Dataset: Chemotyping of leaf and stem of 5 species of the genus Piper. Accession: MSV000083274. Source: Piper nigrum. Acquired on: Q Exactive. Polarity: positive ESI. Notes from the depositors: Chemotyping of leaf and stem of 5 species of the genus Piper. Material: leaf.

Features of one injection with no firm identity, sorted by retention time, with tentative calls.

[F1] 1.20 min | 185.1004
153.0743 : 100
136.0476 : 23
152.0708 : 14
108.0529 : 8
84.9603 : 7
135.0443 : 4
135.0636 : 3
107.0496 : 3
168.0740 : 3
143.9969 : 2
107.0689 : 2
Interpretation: The ion is C9H14NO3+. What was isolated is the M+1 isotope of that ion.

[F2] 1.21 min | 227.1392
84.0814 : 100 C5H10N+
227.1390 : 61 precursor
113.9640 : 55
131.9744 : 24
72.9378 : 3
203.9589 : 2
154.9903 : 2
Interpretation: Tentative composition C11H19N2O3+.

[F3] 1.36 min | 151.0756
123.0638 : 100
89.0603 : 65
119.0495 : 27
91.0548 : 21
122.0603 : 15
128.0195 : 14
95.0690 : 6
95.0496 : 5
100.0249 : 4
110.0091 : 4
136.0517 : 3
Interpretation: The ion is C9H11O2+.

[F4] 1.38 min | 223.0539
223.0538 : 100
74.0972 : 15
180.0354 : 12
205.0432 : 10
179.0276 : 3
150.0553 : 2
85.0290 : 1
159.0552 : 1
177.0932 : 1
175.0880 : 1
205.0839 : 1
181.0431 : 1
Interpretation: Precursor loses H2O to 205.0432. Small ions: 159.0552 C9H7N2O+, 85.0290 C4H5O2+. Formula: undetermined. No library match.

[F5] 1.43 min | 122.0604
79.0186 : 100 C5H3O+ (C2H5N lost)
88.0238 : 37
70.0133 : 28
56.9656 : 14
122.0605 : 13 precursor
94.0657 : 3
61.0080 : 2
Interpretation: Tentative composition C7H8NO+. The call may need more than this one scan.

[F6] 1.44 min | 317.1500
150.0551 : 100 C8H8NO2+
151.0755 : 41 C9H11O2+
168.1020 : 22 C9H14NO2+
Interpretation: Ion C17H21N2O4+, likely [M+H]+ of C17H20N2O4; structure open.

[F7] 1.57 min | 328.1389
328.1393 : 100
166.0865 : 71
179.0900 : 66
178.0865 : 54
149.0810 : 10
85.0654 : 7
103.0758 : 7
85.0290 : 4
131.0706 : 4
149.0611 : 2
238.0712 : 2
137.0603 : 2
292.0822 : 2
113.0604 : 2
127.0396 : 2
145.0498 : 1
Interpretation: Precursor loses C6H10O5 to 166.0865. Small ions: 149.0810 C6H13O4+, 131.0706 C6H11O3+, 103.0758 C5H11O2+, 85.0654 C5H9O+, 85.0290 C4H5O2+. Formula: undetermined. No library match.

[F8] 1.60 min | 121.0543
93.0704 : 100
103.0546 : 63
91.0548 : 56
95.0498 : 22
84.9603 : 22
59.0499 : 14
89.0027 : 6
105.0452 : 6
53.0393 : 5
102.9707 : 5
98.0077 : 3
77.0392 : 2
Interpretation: Small ions: 91.0548 C7H7+. Formula: undetermined. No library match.

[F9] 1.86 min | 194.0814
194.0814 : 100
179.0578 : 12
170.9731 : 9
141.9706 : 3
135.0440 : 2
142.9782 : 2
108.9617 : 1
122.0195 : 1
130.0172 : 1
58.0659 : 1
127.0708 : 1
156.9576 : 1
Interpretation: Ion C10H12NO3+, likely [M+H]+ of C10H11NO3; structure open.

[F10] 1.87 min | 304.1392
124.0759 : 100 C7H10NO+
142.0863 : 31 C7H12NO2+
163.0388 : 12 C9H7O3+
280.8677 : 10
226.8940 : 9
208.8832 : 8
135.0443 : 8 C8H7O2+
287.1114 : 7
304.1407 : 7 precursor
269.0658 : 6
185.0924 : 5
286.1405 : 5
153.0541 : 3
258.0844 : 3
137.0598 : 3
85.0289 : 3
168.0660 : 2
Interpretation: Ion C13H22NO7+, likely [M+H]+ of C13H21NO7; structure open.

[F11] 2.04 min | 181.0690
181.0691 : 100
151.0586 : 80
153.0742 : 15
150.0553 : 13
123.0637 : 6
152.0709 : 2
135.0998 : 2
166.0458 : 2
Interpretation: The ion is C9H10NO3+. What was isolated is the M+1 isotope of that ion.

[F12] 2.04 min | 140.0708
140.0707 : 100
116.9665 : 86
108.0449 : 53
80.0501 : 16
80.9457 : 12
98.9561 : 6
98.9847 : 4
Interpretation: The ion is C7H10NO2+.

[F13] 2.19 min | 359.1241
180.0656 : 100 C9H10NO3+
163.0390 : 14 C9H7O3+
150.0550 : 13 C8H8NO2+
Interpretation: Tentative composition C18H19N2O6+.

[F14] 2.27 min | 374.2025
195.1229 : 100 C8H19O5+
89.0603 : 22 C4H9O2+
133.0861 : 14 C6H13O3+
177.1122 : 3
107.0707 : 2
151.0966 : 2
Interpretation: [M+NH4]+ of C14H28O10; a weak lead is OCCOCCOCCOCCOC1OC(CO)C(O)C(O)C1O or something close to it.
Ranked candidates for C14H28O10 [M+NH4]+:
  OCCOCCOCCOCCOC1OC(CO)C(O)C(O)C1O (69%)
  not listed (31%)

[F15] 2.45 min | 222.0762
222.0762 : 100 precursor
147.0441 : 75 C9H7O2+ (C2H5NO2 lost)
176.0707 : 52 C10H10NO2+ (CH2O2 lost)
194.0819 : 5 C10H12NO3+ (CO lost)
135.0681 : 3
157.9736 : 3
119.0495 : 3
139.9632 : 3
198.9778 : 2
158.0708 : 2
111.9686 : 2
Interpretation: [M+H]+ of C11H11NO4; a weak lead is 2-[[(E)-3-(4-hydroxyphenyl)prop-2-enoyl]amino]acetic acid, O=C(O)CNC(=O)C=Cc1ccc(O)cc1 or something close to it.
Ranked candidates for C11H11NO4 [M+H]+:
  2-[[(E)-3-(4-hydroxyphenyl)prop-2-enoyl]amino]acetic acid, O=C(O)CNC(=O)C=Cc1ccc(O)cc1 (43%)
  not listed (57%)

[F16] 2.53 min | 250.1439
206.1176 : 100 C12H16NO2+ (C2H4O lost)
250.1439 : 52 precursor
232.0965 : 8
Interpretation: Tentative composition C14H20NO3+.

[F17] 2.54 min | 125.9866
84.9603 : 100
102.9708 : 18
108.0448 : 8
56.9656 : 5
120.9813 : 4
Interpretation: Likely calcium adduct ion: CaC3H4NO2+.

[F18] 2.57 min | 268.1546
206.1177 : 100 C12H16NO2+ (C2H6O2 lost)
268.1544 : 62 precursor
250.1439 : 33 C14H20NO3+ (H2O lost)
163.0391 : 20
186.0249 : 8
136.0621 : 5
209.1366 : 5
Interpretation: Tentative composition C14H22NO4+.

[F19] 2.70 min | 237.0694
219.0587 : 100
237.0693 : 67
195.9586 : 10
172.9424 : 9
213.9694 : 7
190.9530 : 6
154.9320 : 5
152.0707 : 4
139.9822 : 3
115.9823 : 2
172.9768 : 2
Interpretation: Precursor loses H2O to 219.0587. Formula candidates: C11H13N2O2S+, score 0.69. If right, neutral C11H12N2O2S, [M+H]+. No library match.
